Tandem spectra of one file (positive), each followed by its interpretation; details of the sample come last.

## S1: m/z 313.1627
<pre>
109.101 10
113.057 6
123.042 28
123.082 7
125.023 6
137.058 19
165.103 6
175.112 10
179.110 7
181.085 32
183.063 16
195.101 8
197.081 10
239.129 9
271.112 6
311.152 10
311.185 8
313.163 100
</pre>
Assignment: Ion formula probably C14H26NaO6+. This spectrum alone may not be enough to confirm it. It comes off at 548 s.
Peak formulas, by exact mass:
109.101 C8H13+
113.057 C4H10NaO2+
123.042 C5H8NaO2+
125.023 C6H5O3+
137.058 C6H10NaO2+
175.112 C12H15O+
183.063 C7H12NaO4+
195.101 C11H15O3+
239.129 C13H19O4+ (CH7NaO2 lost)
313.163 C14H26NaO6+ (precursor)

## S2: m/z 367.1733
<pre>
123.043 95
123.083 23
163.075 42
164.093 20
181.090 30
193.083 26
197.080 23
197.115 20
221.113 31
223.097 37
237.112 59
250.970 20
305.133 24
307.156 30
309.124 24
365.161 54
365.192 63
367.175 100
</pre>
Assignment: Ion formula probably C17H28NaO7+. This spectrum alone may not be enough to confirm it. It comes off at 548 s.

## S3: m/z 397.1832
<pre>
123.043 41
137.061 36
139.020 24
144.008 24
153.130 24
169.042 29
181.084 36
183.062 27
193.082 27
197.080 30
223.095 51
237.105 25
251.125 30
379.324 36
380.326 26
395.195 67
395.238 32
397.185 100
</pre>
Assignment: Ion formula probably C18H30NaO8+. This spectrum alone may not be enough to confirm it. It comes off at 548 s.

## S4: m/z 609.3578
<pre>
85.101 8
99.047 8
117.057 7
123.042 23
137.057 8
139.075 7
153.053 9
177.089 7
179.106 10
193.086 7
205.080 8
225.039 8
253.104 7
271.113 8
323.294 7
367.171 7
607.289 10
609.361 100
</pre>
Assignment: By mass alone: 85.101 C6H13+. It comes off at 548 s.

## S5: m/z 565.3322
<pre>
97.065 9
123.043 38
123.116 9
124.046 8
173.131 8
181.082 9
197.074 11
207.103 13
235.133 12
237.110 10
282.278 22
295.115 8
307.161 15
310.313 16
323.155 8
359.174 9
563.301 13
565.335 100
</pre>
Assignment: By mass alone: 97.065 C6H9O+. It comes off at 548 s.

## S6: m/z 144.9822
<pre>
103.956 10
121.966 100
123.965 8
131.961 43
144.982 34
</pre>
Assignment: Likely inorganic or metal-containing ion. It comes off at 549 s.

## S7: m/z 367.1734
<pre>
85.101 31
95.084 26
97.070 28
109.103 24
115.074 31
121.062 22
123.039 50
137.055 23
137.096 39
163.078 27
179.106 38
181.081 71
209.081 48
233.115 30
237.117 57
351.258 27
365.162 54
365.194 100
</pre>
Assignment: By mass alone: 85.101 C6H13+. It comes off at 550 s.

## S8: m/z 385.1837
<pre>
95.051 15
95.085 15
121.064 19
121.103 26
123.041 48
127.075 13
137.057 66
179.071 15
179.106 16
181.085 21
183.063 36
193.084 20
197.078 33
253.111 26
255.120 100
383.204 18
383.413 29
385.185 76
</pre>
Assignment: Ion formula probably C19H29O8+. A better scan would help confirm this. Some main peaks are unassigned, so the spectrum may be mixed. It comes off at 550 s.

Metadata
Mass spectrometer: maXis
Method: maXis
Run type: blank
Dataset: UCSF E lenta cultures of 30 isolates
